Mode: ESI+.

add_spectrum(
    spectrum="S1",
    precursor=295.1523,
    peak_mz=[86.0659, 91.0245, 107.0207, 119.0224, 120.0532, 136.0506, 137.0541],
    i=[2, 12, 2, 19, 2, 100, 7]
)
No confident formula. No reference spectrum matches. Retention 2.0 min.

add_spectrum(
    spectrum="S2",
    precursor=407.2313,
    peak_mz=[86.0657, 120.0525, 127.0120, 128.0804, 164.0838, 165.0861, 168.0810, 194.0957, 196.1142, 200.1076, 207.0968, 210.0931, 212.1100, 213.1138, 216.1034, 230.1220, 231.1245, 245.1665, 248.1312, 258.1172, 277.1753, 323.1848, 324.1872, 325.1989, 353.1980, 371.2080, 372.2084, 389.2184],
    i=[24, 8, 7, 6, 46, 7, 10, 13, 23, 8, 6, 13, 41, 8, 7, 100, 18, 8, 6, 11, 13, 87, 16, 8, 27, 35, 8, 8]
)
Losses from the precursor: 2 H2O to 371.2080, 3 H2O to 353.1980. No confident formula. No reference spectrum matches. Retention 2.0 min.

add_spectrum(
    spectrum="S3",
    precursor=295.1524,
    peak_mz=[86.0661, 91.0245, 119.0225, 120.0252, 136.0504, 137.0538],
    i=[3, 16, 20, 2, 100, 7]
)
No confident formula. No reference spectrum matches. Retention 2.1 min.

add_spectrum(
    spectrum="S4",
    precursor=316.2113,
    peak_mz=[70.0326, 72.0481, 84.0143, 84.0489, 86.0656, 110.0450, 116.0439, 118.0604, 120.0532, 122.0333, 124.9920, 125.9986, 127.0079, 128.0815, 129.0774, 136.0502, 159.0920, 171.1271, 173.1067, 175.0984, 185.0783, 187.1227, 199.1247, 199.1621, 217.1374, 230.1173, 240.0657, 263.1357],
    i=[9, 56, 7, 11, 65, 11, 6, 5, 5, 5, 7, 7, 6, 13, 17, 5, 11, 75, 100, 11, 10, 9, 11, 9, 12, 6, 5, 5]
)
Low-mass fragments fit 173.1067 C11H13N2+, 128.0815 C5H10N3O+. No confident formula. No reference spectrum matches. Retention 2.1 min.

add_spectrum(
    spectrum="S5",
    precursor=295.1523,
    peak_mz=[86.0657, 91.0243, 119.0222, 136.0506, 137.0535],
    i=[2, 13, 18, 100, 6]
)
No confident formula. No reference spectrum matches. Retention 2.1 min.

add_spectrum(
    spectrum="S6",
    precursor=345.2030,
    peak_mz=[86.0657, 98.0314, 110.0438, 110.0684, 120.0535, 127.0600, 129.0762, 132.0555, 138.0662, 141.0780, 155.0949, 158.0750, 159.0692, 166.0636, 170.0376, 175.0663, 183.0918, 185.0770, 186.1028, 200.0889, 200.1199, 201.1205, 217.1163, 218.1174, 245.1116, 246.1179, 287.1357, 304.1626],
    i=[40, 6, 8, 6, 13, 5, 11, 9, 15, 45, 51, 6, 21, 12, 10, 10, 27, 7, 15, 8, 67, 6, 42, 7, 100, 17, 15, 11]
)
Low-mass fragments fit 132.0555 C7H6N3+. No confident formula. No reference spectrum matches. Retention 2.1 min.

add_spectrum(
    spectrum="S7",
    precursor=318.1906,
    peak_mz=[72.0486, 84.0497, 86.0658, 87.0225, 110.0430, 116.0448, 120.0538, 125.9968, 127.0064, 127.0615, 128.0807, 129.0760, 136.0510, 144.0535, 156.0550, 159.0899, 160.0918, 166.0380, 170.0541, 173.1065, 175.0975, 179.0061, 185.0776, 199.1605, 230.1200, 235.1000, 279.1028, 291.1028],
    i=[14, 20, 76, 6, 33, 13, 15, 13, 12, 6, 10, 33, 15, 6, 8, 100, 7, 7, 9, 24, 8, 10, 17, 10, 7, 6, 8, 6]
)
Low-mass fragments fit 173.1065 C11H13N2+, 156.0550 C9H6N3+. No confident formula. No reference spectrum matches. Retention 2.2 min.

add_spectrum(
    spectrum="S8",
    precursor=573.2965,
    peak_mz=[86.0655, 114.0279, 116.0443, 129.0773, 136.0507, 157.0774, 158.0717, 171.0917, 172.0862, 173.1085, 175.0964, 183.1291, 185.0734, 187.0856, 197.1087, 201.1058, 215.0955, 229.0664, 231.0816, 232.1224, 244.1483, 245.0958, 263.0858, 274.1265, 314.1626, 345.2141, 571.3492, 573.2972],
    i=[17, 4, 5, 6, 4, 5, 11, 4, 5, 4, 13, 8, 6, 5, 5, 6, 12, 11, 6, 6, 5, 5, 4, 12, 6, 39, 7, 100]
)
Low-mass fragments fit 172.0862 C10H10N3+, 171.0917 C11H11N2+. No confident formula. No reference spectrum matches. Retention 2.2 min.

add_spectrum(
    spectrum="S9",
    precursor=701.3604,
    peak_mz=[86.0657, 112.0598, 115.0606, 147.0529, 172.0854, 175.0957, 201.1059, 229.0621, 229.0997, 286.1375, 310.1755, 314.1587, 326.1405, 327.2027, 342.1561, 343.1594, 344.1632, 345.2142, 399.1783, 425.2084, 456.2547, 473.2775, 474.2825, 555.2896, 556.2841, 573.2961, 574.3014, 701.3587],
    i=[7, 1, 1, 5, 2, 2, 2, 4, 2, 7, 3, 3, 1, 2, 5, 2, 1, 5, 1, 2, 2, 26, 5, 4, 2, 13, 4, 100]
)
Formula candidates: C36H53N4O8S+ (90% of fragment height). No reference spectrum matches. Retention 2.2 min.

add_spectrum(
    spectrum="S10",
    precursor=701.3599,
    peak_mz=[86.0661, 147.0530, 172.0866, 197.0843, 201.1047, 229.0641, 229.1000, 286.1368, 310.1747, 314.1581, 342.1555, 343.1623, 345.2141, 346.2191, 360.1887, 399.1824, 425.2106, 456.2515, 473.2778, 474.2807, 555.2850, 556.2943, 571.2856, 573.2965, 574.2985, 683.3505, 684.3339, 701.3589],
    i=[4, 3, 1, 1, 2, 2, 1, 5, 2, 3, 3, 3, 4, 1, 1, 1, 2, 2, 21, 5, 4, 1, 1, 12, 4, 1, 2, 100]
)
Low-mass fragments fit 172.0866 C10H10N3+. Formula candidates: C36H53N4O8S+ (95% of fragment height). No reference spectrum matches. Retention 2.3 min.

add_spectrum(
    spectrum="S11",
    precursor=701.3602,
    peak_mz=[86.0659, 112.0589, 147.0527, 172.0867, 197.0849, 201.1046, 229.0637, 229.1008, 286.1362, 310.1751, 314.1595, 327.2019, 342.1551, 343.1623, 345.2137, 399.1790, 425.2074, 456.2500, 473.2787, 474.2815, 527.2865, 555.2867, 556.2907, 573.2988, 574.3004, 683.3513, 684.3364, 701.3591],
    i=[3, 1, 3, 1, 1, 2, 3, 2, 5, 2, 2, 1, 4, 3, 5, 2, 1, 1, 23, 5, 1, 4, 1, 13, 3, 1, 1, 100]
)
Low-mass fragments fit 172.0867 C10H10N3+. Formula candidates: C36H53N4O8S+ (92% of fragment height). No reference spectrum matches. Retention 2.3 min.

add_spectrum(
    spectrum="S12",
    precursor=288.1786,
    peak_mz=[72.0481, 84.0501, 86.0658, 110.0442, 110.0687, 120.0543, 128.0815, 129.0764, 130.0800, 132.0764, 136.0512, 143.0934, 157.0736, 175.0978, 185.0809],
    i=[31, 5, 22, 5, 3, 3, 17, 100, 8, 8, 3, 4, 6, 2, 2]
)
Likely magnesium adduct ion: MgC13H28O5+. Retention 2.4 min.

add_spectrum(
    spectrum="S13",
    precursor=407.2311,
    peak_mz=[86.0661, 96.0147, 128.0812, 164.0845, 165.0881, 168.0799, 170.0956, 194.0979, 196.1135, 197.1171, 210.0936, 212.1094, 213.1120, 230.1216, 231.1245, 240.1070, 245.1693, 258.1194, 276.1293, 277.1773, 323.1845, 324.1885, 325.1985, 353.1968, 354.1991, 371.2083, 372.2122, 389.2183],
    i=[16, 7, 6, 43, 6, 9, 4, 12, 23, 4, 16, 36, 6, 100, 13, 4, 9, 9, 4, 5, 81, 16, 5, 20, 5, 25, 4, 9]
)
Losses from the precursor: 2 H2O to 371.2083. Low-mass fragments fit 128.0812 C5H10N3O+. No confident formula. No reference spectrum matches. Retention 2.4 min.

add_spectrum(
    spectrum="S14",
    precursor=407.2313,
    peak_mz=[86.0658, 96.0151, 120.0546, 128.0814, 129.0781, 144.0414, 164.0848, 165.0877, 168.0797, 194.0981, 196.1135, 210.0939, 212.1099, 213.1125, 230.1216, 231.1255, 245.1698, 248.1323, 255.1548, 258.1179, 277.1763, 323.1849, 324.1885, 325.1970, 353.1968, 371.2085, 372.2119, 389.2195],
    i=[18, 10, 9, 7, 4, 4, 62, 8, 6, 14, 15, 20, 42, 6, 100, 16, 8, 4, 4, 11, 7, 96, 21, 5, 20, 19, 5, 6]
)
Losses from the precursor: 2 H2O to 371.2085. Low-mass fragments fit 128.0814 C5H10N3O+. No confident formula. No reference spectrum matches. Retention 2.4 min.

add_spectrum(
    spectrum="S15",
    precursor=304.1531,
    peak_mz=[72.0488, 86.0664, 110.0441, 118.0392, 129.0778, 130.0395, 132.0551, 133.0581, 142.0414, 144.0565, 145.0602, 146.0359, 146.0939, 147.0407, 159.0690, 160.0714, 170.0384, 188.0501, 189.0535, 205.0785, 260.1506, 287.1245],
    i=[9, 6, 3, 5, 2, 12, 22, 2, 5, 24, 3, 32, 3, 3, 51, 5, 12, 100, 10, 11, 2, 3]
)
Low-mass fragments fit 132.0551 C7H6N3+, 130.0395 C7H4N3+. No confident formula. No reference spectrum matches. Retention 2.5 min.

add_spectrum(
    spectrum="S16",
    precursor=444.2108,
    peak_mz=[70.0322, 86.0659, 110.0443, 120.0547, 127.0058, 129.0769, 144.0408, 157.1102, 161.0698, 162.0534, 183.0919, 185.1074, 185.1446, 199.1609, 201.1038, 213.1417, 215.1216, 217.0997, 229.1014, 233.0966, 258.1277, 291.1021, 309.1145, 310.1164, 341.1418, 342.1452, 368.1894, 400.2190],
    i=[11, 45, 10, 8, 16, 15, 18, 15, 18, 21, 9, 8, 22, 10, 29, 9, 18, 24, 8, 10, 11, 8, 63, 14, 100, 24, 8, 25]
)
Losses from the precursor: CO2 to 400.2190. No confident formula. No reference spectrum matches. Retention 2.5 min.

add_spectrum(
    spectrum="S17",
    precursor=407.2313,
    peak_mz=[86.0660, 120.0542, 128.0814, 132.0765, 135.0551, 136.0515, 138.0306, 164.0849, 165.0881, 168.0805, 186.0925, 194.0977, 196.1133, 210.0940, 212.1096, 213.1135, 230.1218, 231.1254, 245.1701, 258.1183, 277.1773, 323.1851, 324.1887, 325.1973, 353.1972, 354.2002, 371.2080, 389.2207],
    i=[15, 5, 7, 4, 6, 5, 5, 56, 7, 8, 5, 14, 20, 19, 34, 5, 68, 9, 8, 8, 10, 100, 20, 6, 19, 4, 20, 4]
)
Losses from the precursor: 2 H2O to 371.2080, 3 H2O to 353.1972. Low-mass fragments fit 128.0814 C5H10N3O+. No confident formula. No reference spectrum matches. Retention 2.6 min.

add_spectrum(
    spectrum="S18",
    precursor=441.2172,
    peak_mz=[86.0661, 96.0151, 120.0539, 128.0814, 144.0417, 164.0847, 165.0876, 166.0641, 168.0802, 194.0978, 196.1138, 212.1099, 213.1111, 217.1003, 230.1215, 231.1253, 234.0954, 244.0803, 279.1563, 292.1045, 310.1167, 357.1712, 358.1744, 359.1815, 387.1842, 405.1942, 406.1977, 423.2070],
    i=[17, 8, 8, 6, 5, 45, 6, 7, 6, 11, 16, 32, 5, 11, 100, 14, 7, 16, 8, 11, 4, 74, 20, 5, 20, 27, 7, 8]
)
Losses from the precursor: 2 H2O to 405.1942, 3 H2O to 387.1842. Low-mass fragments fit 128.0814 C5H10N3O+. Formula candidates: C20H33N4O5S+ (81% of fragment height). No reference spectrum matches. Retention 2.6 min.

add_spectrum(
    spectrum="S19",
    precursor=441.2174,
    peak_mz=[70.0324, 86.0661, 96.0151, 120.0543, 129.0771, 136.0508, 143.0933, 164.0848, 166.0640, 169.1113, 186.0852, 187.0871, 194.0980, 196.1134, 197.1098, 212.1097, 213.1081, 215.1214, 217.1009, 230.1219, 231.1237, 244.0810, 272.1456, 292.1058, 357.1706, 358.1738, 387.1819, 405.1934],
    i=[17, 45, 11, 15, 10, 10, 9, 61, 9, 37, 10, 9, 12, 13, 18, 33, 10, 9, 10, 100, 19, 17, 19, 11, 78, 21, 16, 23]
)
No confident formula. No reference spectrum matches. Retention 2.6 min.

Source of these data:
Organism listed for the study: Several mushrooms species
Instrument: impact HD
Study design: Wild mushroom fruiting bodies collected at a regional mushroom festival were profiled by untargeted LC-MS/MS to catalogue their metabolites. Samples are many different species with no treatment groups; blanks and QC runs are included.
Setting: wild collected, mushroom festival, rural
Extract: methanol
Material: mushroom fruiting body tissue
Title: Mount Pisgah Mushrooms 2019 Samples
Keywords: Mushrooms, Mount Pisgah
